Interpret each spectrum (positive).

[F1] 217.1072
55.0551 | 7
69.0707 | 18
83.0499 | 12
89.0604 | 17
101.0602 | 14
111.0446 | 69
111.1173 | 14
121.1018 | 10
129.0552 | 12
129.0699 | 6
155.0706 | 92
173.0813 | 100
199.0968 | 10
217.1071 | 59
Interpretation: Tentatively Lactone G (AA-DEG), O=C1CCCCC(=O)OCCOCCO1 (C10H16O5, [M+H]+). (p = 0.59). It comes off at 12.1 min.
Fragment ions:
- 55.0551 C4H7+
- 69.0707 C5H9+
- 83.0499 C5H7O+
- 89.0604 C4H9O2+
- 101.0602 C5H9O2+
- 111.0446 C6H7O2+
- 111.1173 C8H15+
- 121.1018 C9H13+
- 129.0552 C6H9O3+
- 155.0706 C8H11O3+
- 173.0813 C8H13O4+
- 199.0968 C10H15O4+
- 217.1071 precursor
Possible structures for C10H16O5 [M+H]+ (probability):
- Lactone G (AA-DEG), O=C1CCCCC(=O)OCCOCCO1 (0.59)
- none of these (0.41)

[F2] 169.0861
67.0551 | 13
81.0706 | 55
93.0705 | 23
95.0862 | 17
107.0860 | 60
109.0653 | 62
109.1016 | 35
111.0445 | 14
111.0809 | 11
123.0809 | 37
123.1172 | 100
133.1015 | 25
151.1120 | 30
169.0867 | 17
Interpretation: Likely formula C9H12O3 ([M+H]+, ion C9H13O3+). (p = 0.78). It comes off at 12.2 min.
Fragment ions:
- 67.0551 C5H7+
- 81.0706 C6H9+
- 93.0705 C7H9+
- 95.0862 C7H11+
- 107.0860 C8H11+
- 109.0653 C7H9O+
- 111.0445 C6H7O2+
- 111.0809 C7H11O+
- 123.0809 C8H11O+
- 169.0867 precursor

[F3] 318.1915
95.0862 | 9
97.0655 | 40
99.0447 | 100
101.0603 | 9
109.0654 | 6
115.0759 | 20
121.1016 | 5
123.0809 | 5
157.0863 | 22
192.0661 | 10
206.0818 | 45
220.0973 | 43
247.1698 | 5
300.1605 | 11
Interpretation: Composition C15H28NO6+; not identified further. This scan alone may not settle the call. (p = 0.94). It comes off at 12.2 min.
Fragment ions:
- 95.0862 C7H11+
- 97.0655 C6H9O+
- 99.0447 C5H7O2+
- 101.0603 C5H9O2+
- 109.0654 C7H9O+
- 115.0759 C6H11O2+
- 121.1016 C9H13+
- 123.0809 C8H11O+
- 157.0863 C8H13O3+
- 220.0973 C12H14NO3+

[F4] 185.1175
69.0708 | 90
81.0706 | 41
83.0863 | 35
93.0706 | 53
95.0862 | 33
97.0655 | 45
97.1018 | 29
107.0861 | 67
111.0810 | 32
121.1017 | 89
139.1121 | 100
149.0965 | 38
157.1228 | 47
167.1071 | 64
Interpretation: Likely formula C10H16O3 ([M+H]+, ion C10H17O3+). (p = 0.90). It comes off at 12.3 min.
Fragment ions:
- 69.0708 C5H9+
- 81.0706 C6H9+
- 83.0863 C6H11+
- 93.0706 C7H9+
- 95.0862 C7H11+
- 97.0655 C6H9O+
- 97.1018 C7H13+
- 107.0861 C8H11+
- 111.0810 C7H11O+
- 121.1017 C9H13+
- 139.1121 C9H15O+
- 149.0965 C10H13O+
- 157.1228 C9H17O2+
- 167.1071 C10H15O2+

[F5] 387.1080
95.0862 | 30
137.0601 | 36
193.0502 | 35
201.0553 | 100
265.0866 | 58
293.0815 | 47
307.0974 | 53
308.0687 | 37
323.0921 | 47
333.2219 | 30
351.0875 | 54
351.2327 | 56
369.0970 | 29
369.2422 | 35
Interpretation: Tentatively DCA-CC, COc1cc(C2Oc3c(OC)cc(C=CC(=O)O)cc3C2C(=O)O)ccc1O or a related isomer (C20H18O8, [M+H]+). (p = 0.52). It comes off at 12.3 min.
Fragment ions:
- 95.0862 C7H11+
- 137.0601 C8H9O2+
- 193.0502 C10H9O4+
- 201.0553 C12H9O3+
- 265.0866 C17H13O3+
- 293.0815 C18H13O4+
- 307.0974 C19H15O4+
- 308.0687 C18H12O5+•
- 323.0921 C19H15O5+
- 351.0875 C20H15O6+
- 369.0970 C20H17O7+
Possible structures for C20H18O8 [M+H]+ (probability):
- DCA-CC, COc1cc(C2Oc3c(OC)cc(C=CC(=O)O)cc3C2C(=O)O)ccc1O (0.07)
- COc1cc(C=C(C(=O)O)C(=Cc2ccc(O)c(OC)c2)C(=O)O)ccc1O (0.06)
- COc1cc(C=C2C(=O)OC(c3ccc(O)c(OC)c3)C2C(=O)O)ccc1O (0.04)
- COc1cc(C=C(C(=O)O)c2c(C=CC(=O)O)ccc(OC)c2O)ccc1O (0.03)
- none of these (0.80)

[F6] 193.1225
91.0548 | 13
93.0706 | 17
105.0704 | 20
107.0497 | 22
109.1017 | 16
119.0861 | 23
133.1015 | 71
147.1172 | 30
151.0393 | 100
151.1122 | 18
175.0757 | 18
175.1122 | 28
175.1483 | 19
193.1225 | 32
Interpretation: Composition C12H17O2+; not identified further. (p = 1.00). It comes off at 12.3 min.
Fragment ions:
- 91.0548 C7H7+
- 93.0706 C7H9+
- 105.0704 C8H9+
- 107.0497 C7H7O+
- 109.1017 C8H13+
- 119.0861 C9H11+
- 133.1015 C10H13+
- 147.1172 C11H15+
- 151.1122 C10H15O+
- 175.1122 C12H15O+
- 193.1225 precursor

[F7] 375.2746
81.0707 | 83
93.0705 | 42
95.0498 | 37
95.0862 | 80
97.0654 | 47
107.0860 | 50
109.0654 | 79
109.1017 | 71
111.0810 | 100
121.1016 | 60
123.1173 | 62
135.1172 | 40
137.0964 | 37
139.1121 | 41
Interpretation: Likely formula C20H38O6 ([M+H]+, ion C20H39O6+). (p = 0.83). It comes off at 12.3 min.
Fragment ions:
- 81.0707 C6H9+
- 93.0705 C7H9+
- 95.0498 C6H7O+
- 95.0862 C7H11+
- 97.0654 C6H9O+
- 107.0860 C8H11+
- 109.0654 C7H9O+
- 109.1017 C8H13+
- 111.0810 C7H11O+
- 121.1016 C9H13+
- 123.1173 C9H15+
- 135.1172 C10H15+
- 137.0964 C9H13O+
- 139.1121 C9H15O+

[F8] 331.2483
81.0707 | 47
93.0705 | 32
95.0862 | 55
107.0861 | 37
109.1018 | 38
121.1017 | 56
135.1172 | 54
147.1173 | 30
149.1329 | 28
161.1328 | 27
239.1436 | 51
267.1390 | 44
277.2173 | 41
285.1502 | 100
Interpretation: Likely formula C18H34O5 ([M+H]+, ion C18H35O5+). (p = 0.96). It comes off at 12.3 min.
Fragment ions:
- 81.0707 C6H9+
- 93.0705 C7H9+
- 95.0862 C7H11+
- 107.0861 C8H11+
- 109.1018 C8H13+
- 121.1017 C9H13+
- 135.1172 C10H15+
- 147.1173 C11H15+
- 149.1329 C11H17+
- 161.1328 C12H17+
- 277.2173 C18H29O2+

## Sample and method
Sample origin: Mus musculus
MS platform: Q-Exactive
Study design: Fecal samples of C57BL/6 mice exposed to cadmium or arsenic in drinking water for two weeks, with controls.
This injection: method: nanoLC Q-Exactive positive DDA; strain: C57BL/6; material: feces; time: 2 weeks exposure; medium: drinking water
Study: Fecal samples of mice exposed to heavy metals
